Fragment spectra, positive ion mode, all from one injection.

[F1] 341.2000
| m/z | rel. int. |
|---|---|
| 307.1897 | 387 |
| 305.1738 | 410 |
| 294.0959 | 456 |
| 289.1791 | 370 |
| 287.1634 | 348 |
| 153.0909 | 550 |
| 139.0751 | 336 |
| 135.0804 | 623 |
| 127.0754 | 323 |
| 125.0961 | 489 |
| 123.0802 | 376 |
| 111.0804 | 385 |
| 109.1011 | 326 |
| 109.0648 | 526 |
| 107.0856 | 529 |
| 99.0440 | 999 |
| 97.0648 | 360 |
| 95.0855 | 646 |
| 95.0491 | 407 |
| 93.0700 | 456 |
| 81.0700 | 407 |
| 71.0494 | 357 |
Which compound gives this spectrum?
Low-mass fragments fit 109.1011 C8H13+, 107.0856 C8H11+, 95.0855 C7H11+, 93.0700 C7H9+, 81.0700 C6H9+. Elutes at 173 s.

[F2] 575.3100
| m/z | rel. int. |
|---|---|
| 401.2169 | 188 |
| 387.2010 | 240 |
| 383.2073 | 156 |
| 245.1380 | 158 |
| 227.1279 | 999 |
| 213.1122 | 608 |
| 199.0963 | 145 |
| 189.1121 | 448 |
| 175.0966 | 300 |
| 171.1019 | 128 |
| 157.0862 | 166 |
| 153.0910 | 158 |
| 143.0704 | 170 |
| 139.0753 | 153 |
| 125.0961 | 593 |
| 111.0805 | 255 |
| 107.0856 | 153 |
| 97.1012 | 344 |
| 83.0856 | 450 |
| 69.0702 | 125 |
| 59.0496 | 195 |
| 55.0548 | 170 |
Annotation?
Best ion formula, uncertain: C28H47O12+. Elutes at 205 s.
Peaks:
401.2169 = C20H33O8+
387.2010 = C19H31O8+
383.2073 = C20H31O7+
245.1380 = C12H21O5+
227.1279 = C12H19O4+
213.1122 = C11H17O4+
199.0963 = C10H15O4+
189.1121 = C9H17O4+
175.0966 = C8H15O4+
171.1019 = C9H15O3+
157.0862 = C8H13O3+
153.0910 = C9H13O2+
143.0704 = C7H11O3+
139.0753 = C8H11O2+
125.0961 = C8H13O+
111.0805 = C7H11O+
107.0856 = C8H11+
97.1012 = C7H13+
83.0856 = C6H11+
69.0702 = C5H9+
59.0496 = C3H7O+
55.0548 = C4H7+

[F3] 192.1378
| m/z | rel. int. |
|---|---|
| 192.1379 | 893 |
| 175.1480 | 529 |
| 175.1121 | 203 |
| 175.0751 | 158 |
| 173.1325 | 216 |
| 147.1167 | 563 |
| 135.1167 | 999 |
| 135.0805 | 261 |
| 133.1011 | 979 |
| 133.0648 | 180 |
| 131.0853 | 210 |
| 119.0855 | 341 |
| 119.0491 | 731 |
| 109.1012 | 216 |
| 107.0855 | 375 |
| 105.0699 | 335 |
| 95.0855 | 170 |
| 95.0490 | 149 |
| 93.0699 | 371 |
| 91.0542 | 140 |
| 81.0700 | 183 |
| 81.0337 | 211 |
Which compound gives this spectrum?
Best ion formula, uncertain: C12H18NO+. Confidence 0.63. Elutes at 187 s.
Peaks:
192.1379 = C12H18NO+ precursor
175.1121 = C12H15O+ (loss of NH3)
147.1167 = C11H15+ (loss of CH3NO)
135.1167 = C10H15+ (loss of C2H3NO)
135.0805 = C9H11O+ (loss of C3H7N)
133.1011 = C10H13+ (loss of C2H5NO)
133.0648 = C9H9O+ (loss of C3H9N)
131.0853 = C10H11+ (loss of C2H7NO)
119.0855 = C9H11+ (loss of C3H7NO)
119.0491 = C8H7O+ (loss of C4H11N)
109.1012 = C8H13+ (loss of C4H5NO)
107.0855 = C8H11+ (loss of C4H7NO)
105.0699 = C8H9+ (loss of C4H9NO)
95.0855 = C7H11+ (loss of C5H7NO)
95.0490 = C6H7O+ (loss of C6H11N)
93.0699 = C7H9+ (loss of C5H9NO)
91.0542 = C7H7+
81.0700 = C6H9+
81.0337 = C5H5O+

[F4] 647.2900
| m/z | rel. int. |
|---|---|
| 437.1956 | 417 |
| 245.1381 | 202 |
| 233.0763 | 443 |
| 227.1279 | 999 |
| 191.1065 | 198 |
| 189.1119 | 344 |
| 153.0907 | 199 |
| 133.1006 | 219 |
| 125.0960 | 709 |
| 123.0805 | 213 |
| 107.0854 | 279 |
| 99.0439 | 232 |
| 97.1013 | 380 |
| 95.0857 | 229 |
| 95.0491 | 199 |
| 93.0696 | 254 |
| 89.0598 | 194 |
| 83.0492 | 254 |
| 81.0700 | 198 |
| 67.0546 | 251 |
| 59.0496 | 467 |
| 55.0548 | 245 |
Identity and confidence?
Low-mass fragments fit 133.1006 C10H13+, 107.0854 C8H11+, 97.1013 C7H13+, 95.0857 C7H11+, 93.0696 C7H9+, 89.0598 C4H9O2+, 81.0700 C6H9+, 67.0546 C5H7+, 59.0496 C3H7O+, 55.0548 C4H7+. Often a marker: 89.0598 (polyethylene glycol unit); isomers are possible. Elutes at 220 s.

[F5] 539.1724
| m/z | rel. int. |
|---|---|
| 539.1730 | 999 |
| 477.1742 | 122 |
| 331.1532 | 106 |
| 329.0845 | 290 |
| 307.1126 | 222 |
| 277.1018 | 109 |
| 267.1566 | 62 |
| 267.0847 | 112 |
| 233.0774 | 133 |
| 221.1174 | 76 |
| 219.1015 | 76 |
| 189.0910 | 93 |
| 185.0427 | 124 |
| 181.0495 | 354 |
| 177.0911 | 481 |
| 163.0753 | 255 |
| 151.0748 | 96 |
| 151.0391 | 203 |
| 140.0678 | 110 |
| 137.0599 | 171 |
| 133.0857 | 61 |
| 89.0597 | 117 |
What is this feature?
[M+Na]+ of C23H32O13; a weak lead is COc1cc(C=CCO)cc(OC)c1OC1OC(COC(=O)CC(C)(O)CC(=O)O)C(O)C(O)C1O or something close to it. Confidence 0.51. Elutes at 135 s.
Chance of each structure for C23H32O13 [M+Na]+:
COc1cc(C=CCO)cc(OC)c1OC1OC(COC(=O)CC(C)(O)CC(=O)O)C(O)C(O)C1O: 0.32
COC(=O)CCc1ccc(OC)cc1OC1OC(COC(=O)CC(C)(O)CC(=O)O)C(O)C(O)C1O: 0.06
something else: 0.62
Peaks:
539.1730 = C23H32NaO13+ precursor
477.1742 = C22H30NaO10+ (loss of CH2O3)
277.1018 = C22H13+
267.1566 = C13H24NaO4+
233.0774 = C11H14NaO4+
221.1174 = C13H17O3+
219.1015 = C13H15O3+
189.0910 = C12H13O2+
185.0427 = C6H10NaO5+
181.0495 = C9H9O4+
177.0911 = C11H13O2+
163.0753 = C10H11O2+
151.0748 = C9H11O2+
151.0391 = C8H7O3+
137.0599 = C8H9O2+
133.0857 = C6H13O3+
89.0597 = C4H9O2+

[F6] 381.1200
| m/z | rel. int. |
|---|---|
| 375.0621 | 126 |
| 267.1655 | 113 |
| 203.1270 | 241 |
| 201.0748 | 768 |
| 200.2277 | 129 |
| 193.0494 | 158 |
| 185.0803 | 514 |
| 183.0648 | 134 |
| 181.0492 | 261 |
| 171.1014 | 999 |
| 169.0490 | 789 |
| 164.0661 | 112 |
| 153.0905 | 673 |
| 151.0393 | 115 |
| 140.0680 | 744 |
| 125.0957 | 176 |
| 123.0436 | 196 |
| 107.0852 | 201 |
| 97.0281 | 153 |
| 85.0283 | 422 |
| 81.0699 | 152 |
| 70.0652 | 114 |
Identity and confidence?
Low-mass fragments fit 107.0852 C8H11+, 85.0283 C4H5O2+, 81.0699 C6H9+, 70.0652 C4H8N+. Elutes at 99 s.

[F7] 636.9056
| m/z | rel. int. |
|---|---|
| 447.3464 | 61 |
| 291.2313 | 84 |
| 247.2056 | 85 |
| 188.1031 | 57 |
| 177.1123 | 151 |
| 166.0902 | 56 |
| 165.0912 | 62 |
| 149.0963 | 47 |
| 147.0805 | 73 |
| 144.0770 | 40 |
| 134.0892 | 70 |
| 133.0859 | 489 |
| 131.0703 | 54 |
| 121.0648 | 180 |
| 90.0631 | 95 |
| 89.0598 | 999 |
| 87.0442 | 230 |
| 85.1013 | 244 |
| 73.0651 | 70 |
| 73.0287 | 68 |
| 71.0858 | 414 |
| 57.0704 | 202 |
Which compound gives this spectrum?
Low-mass fragments fit 89.0598 C4H9O2+, 87.0442 C4H7O2+, 85.1013 C6H13+, 73.0287 C3H5O2+, 71.0858 C5H11+, 57.0704 C4H9+. Often a marker: 89.0598 (polyethylene glycol unit); isomers are possible. Elutes at 260 s.

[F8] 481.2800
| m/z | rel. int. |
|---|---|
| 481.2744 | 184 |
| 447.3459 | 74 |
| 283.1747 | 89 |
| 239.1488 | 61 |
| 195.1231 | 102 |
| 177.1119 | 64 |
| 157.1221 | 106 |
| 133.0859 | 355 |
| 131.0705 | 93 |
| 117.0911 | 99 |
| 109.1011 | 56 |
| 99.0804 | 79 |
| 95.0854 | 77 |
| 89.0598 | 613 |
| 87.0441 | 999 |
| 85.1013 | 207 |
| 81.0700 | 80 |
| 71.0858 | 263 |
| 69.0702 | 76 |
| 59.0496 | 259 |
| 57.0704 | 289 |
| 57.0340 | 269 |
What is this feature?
Ion C24H42NaO8+, likely [M+Na]+ of C24H42O8; structure open. Class: Carboxylic acids and derivatives. Another ion of the same compound would help confirm this. Confidence 0.80. Elutes at 309 s.
Peaks:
481.2744 = C24H42NaO8+ precursor
283.1747 = C12H27O7+
239.1488 = C10H23O6+
195.1231 = C8H19O5+
177.1119 = C8H17O4+
157.1221 = C9H17O2+
133.0859 = C6H13O3+
131.0705 = C6H11O3+
117.0911 = C6H13O2+
109.1011 = C8H13+
99.0804 = C6H11O+
95.0854 = C7H11+
89.0598 = C4H9O2+
87.0441 = C4H7O2+
85.1013 = C6H13+
81.0700 = C6H9+
71.0858 = C5H11+
69.0702 = C5H9+
59.0496 = C3H7O+
57.0704 = C4H9+
57.0340 = C3H5O+

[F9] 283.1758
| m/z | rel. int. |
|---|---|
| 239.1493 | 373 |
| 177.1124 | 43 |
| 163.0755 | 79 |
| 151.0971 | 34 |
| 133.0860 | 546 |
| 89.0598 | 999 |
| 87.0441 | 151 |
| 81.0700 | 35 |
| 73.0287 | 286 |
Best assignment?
Likely Hexaethylene glycol, OCCOCCOCCOCCOCCOCCO or a close isomer (C12H26O7, [M+H]+). Class: Organooxygen compounds. Confidence 0.85. Elutes at 488 s.
Chance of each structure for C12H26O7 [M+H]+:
Hexaethylene glycol, OCCOCCOCCOCCOCCOCCO: 0.44
something else: 0.56
Peaks:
239.1493 = C10H23O6+ (loss of C2H4O)
177.1124 = C8H17O4+
133.0860 = C6H13O3+
89.0598 = C4H9O2+
87.0441 = C4H7O2+
73.0287 = C3H5O2+

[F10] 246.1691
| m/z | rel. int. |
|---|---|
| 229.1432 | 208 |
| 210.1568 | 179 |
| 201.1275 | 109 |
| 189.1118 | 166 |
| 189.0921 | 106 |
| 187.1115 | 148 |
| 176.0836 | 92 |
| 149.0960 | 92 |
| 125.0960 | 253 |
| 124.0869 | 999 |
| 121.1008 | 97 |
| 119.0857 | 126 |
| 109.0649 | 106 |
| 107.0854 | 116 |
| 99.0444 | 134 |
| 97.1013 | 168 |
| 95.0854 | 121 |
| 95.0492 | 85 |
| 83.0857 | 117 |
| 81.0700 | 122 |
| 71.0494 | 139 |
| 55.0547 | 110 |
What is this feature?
Best ion formula, uncertain: C12H24NO4+. Confidence 0.69. Elutes at 153 s.
Peaks:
229.1432 = C12H21O4+ (loss of NH3)
189.1118 = C9H17O4+ (loss of C3H7N)
149.0960 = C10H13O+ (loss of C2H11NO3)
125.0960 = C8H13O+
121.1008 = C9H13+
119.0857 = C9H11+
109.0649 = C7H9O+
107.0854 = C8H11+
99.0444 = C5H7O2+
97.1013 = C7H13+
95.0854 = C7H11+
95.0492 = C6H7O+
83.0857 = C6H11+
81.0700 = C6H9+
71.0494 = C4H7O+
55.0547 = C4H7+

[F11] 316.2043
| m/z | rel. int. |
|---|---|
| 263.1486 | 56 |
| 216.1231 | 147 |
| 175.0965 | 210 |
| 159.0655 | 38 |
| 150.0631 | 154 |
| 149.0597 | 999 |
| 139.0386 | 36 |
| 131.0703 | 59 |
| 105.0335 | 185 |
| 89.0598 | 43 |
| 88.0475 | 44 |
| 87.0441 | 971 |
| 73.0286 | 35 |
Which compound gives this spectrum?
Low-mass fragments fit 87.0441 C4H7O2+. Candidate ion formulas, none certain: C15H30N3O2S+ (score 0.10, explains 53%). Elutes at 91 s.

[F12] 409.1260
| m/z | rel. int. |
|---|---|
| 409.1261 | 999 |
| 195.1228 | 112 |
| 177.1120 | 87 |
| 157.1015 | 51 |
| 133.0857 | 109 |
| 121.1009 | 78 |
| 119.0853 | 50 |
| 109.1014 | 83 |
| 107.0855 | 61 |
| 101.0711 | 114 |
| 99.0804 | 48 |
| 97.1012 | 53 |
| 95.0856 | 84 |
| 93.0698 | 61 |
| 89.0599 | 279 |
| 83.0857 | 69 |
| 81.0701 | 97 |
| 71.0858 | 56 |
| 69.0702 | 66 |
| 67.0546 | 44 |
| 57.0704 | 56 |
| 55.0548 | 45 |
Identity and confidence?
Ion C21H22NaO7+, likely [M+Na]+ of C21H22O7; structure open. Confidence 0.76. Elutes at 245 s.
Peaks:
409.1261 = C21H22NaO7+ precursor
157.1015 = C12H13+
133.0857 = C6H13O3+
121.1009 = C9H13+
119.0853 = C9H11+
109.1014 = C8H13+
107.0855 = C8H11+
99.0804 = C6H11O+
97.1012 = C7H13+
95.0856 = C7H11+
93.0698 = C7H9+
89.0599 = C4H9O2+
83.0857 = C6H11+
81.0701 = C6H9+
71.0858 = C5H11+
69.0702 = C5H9+
67.0546 = C5H7+
57.0704 = C4H9+
55.0548 = C4H7+

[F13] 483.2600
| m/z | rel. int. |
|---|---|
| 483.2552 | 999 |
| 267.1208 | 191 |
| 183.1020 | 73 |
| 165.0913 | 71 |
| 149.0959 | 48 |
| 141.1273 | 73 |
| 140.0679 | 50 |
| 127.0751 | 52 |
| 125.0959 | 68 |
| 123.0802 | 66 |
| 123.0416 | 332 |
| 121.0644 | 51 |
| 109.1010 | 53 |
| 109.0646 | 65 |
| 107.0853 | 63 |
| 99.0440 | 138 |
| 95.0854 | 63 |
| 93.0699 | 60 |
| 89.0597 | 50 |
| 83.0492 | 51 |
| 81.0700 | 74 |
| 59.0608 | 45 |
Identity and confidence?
Low-mass fragments fit 109.1010 C8H13+, 107.0853 C8H11+, 95.0854 C7H11+, 93.0699 C7H9+, 89.0597 C4H9O2+, 81.0700 C6H9+, 59.0608 C2H7N2+. Elutes at 180 s.

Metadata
Species: Homo sapiens
MS platform: Q Exactive
Sample metadata: time: day 5; extract: ethanol-water (9:1); material: oral cavity swab; method: C18 reverse phase, positive ESI, Q Exactive
MassIVE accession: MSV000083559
